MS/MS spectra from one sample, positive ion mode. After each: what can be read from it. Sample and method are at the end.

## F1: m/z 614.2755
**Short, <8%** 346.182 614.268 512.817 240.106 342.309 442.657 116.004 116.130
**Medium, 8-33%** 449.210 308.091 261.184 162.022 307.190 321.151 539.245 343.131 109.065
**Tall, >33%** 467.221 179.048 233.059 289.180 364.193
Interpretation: Neutral losses: C2H5NO2 to 539.245. Fragments with one fitting formula: 109.065 C7H9O+. RT 5.7 min.

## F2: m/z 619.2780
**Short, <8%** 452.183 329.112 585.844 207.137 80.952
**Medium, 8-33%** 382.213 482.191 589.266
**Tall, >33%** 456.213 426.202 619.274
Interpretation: Likely formula C33H38N4O8 ([M+H]+, ion C33H39N4O8+). This scan alone may not settle the call. (p = 0.71). RT 5.7 min.
Peak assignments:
382.213 C22H28N3O3+
426.202 C23H28N3O5+
456.213 C24H30N3O6+
482.191 C25H28N3O7+
589.266 C32H37N4O7+ loss of CH2O
619.274 precursor

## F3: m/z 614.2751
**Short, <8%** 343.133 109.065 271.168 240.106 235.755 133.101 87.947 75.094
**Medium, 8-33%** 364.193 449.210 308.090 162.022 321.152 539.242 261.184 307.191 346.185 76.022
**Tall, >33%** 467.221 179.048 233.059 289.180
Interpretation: Neutral losses: C2H5NO2 to 539.242. Fragments with one fitting formula: 109.065 C7H9O+. RT 5.7 min.

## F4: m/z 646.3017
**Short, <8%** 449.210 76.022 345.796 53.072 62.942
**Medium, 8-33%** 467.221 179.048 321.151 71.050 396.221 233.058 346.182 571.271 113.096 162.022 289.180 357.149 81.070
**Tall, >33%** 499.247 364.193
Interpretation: Neutral losses: C2H5NO2 to 571.271. Fragments with one fitting formula: 113.096 C7H13O+, 81.070 C6H9+. RT 5.7 min.

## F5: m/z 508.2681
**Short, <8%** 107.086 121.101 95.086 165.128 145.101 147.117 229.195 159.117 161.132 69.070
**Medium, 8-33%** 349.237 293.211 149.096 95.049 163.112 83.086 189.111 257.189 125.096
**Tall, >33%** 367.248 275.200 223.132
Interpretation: Fragments with one fitting formula: 165.128 C11H17O+, 163.112 C11H15O+, 149.096 C10H13O+, 125.096 C8H13O+, 121.101 C9H13+, 107.086 C8H11+, 95.049 C6H7O+. RT 5.8 min.

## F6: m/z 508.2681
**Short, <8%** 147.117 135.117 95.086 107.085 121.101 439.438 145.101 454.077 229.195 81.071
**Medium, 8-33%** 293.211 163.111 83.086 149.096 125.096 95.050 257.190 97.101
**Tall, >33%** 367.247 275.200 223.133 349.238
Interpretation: Tentative formulas, best first: C30H38NO6+ (85% of fragment height). Fragments with one fitting formula: 163.111 C11H15O+, 149.096 C10H13O+, 147.117 C11H15+, 145.101 C11H13+, 135.117 C10H15+, 125.096 C8H13O+, 121.101 C9H13+, 107.085 C8H11+, 97.101 C7H13+, 95.086 C7H11+. RT 5.8 min.

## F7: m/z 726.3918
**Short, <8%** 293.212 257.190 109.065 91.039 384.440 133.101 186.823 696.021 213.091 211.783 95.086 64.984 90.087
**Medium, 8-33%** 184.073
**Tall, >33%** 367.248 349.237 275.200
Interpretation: Tentative formulas, best first: C33H60NO16+ (74% of fragment height). RT 5.9 min.

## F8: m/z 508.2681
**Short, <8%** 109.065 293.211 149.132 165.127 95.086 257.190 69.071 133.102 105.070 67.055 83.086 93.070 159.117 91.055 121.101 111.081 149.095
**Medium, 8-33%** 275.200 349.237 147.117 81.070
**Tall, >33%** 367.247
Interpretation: Tentative formulas, best first: C30H38NO6+ (93% of fragment height). Fragments with one fitting formula: 165.127 C11H17O+, 149.132 C11H17+, 147.117 C11H15+, 109.065 C7H9O+, 95.086 C7H11+, 81.070 C6H9+. RT 6.0 min.

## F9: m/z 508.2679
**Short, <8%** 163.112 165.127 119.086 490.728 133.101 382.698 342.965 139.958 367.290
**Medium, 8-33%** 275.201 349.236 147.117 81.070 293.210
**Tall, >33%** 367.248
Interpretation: Fragments with one fitting formula: 163.112 C11H15O+, 147.117 C11H15+, 119.086 C9H11+, 81.070 C6H9+. RT 6.0 min.

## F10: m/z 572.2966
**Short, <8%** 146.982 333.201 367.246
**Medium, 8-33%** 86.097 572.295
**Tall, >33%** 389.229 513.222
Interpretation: A weak lead: LPC 18:3;O2, C26H48NO9P, [M+Na]+. Another ion of the same compound would help confirm this. (p = 0.62). RT 6.0 min.
Peak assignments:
86.097 C5H12N+
146.982 C2H5NaO4P+
513.222 C23H39NaO9P+ loss of C3H9N
572.295 precursor

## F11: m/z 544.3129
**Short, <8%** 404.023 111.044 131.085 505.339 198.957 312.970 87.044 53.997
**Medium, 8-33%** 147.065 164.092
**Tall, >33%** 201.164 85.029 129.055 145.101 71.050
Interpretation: Ion formula probably C28H42N5O6+. Another ion of the same compound would help confirm this. (p = 0.86). RT 6.0 min.
Peak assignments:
71.050 C4H7O+
85.029 C4H5O2+
111.044 C6H7O2+
129.055 C6H9O3+
131.085 C10H11+
145.101 C11H13+
147.065 C6H11O4+
164.092 C6H14NO4+
201.164 C15H21+

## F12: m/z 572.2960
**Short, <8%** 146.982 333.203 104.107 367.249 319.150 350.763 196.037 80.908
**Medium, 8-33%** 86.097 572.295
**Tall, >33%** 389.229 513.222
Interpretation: Ion formula probably C26H48NNaO9P+. Likely class: Glycerophospholipids. Another ion of the same compound would help confirm this. (p = 0.81). RT 6.0 min.
Peak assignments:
86.097 C5H12N+
146.982 C2H5NaO4P+
333.203 C18H30NaO4+
513.222 C23H39NaO9P+ loss of C3H9N
572.295 precursor

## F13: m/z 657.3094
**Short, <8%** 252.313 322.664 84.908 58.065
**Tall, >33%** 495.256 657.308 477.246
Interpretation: Ion formula probably C32H49O14+. Another ion of the same compound would help confirm this. RT 6.0 min.

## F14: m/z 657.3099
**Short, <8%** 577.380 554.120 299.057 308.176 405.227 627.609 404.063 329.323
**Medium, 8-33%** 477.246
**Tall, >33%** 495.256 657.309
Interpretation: Ion formula probably C32H49O14+. Another ion of the same compound would help confirm this. RT 6.0 min.

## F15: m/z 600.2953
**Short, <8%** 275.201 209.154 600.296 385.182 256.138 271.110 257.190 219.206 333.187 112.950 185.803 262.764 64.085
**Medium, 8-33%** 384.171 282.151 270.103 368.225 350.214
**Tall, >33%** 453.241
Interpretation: Likely formula C28H45N3O9S ([M+H]+, ion C28H46N3O9S+). Likely class: Carboxylic acids and derivatives. Another ion of the same compound would help confirm this. (p = 0.76). RT 6.1 min.
Peak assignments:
209.154 C13H21O2+
256.138 C9H22NO7+
270.103 C18H12N3+
275.201 C18H27O2+
350.214 C20H32NO2S+
368.225 C20H34NO3S+
384.171 C18H28N2O5S+•
453.241 C23H37N2O5S+
600.296 precursor

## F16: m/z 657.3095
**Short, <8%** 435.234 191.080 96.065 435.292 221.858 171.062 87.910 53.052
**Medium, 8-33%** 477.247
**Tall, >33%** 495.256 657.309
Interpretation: Ion formula probably C32H49O14+. Another ion of the same compound would help confirm this. RT 6.1 min.

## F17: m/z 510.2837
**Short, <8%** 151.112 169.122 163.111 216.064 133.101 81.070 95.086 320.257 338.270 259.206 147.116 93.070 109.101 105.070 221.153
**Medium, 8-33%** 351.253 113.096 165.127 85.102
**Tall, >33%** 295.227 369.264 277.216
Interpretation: Tentative formulas, best first: C30H40NO6+ (93% of fragment height); C23H45NO9P+ (93% of fragment height). Fragments with one fitting formula: 165.127 C11H17O+, 113.096 C7H13O+. RT 6.1 min.

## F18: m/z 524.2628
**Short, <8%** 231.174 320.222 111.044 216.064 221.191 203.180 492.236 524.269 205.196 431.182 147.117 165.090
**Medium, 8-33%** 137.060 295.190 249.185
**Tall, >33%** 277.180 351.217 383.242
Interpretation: Ion formula probably C23H43NO10P+. Another ion of the same compound would help confirm this. (p = 0.69). RT 6.1 min.
Peak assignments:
137.060 C8H9O2+
231.174 C16H23O+
249.185 C16H25O2+
277.180 C17H25O3+
295.190 C17H27O4+
351.217 C20H31O5+
383.242 C21H35O6+

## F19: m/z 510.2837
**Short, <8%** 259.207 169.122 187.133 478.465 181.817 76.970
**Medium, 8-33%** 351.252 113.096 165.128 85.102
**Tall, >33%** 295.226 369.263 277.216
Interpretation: Tentative formulas, best first: C23H45NO9P+ (85% of fragment height); C30H40NO6+ (85% of fragment height). Fragments with one fitting formula: 165.128 C11H17O+, 113.096 C7H13O+, 85.102 C6H13+. RT 6.1 min.

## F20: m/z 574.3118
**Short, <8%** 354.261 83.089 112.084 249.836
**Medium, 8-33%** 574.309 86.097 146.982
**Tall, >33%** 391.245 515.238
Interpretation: A weak lead: LPC 18:2;O2, C26H50NO9P, [M+Na]+. (p = 0.66). RT 6.2 min.
Peak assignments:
86.097 C5H12N+
146.982 C2H5NaO4P+
391.245 C21H36NaO5+
515.238 C23H41NaO9P+ loss of C3H9N
574.309 precursor

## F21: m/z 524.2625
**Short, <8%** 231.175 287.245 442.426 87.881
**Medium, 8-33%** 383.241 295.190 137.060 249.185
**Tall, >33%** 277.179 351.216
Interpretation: Ion formula probably C23H43NO10P+. Another ion of the same compound would help confirm this. (p = 0.80). RT 6.2 min.
Peak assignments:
137.060 C8H9O2+
231.175 C16H23O+
249.185 C16H25O2+
277.179 C17H25O3+
295.190 C17H27O4+
351.216 C20H31O5+

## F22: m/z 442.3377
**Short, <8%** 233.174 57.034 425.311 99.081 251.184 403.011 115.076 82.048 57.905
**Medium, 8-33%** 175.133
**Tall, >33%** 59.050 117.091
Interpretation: Likely PPG (7), CC(O)COC(C)COC(C)COC(C)COC(C)COC(C)COC(C)CO (C21H44O8, [M+NH4]+). Likely class: Organooxygen compounds. (p = 0.86). RT 6.2 min.
Peak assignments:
57.034 C3H5O+
59.050 C3H7O+
117.091 C6H13O2+
175.133 C9H19O3+
233.174 C12H25O4+
425.311 C21H45O8+ loss of NH3
Chance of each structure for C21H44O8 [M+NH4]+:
PPG (7), CC(O)COC(C)COC(C)COC(C)COC(C)COC(C)COC(C)CO: 0.86
CC(O)COCC(C)OCC(C)OCC(C)OCC(C)OCC(C)OCC(C)O: 0.03
not listed: 0.11

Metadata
Organism or sample type: Dioon edule
Acquired on: Orbitrap Fusion
Material: stem
Setting: botanical garden, adult live plants
Dataset: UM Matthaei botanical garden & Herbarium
Tags: Plant peptides
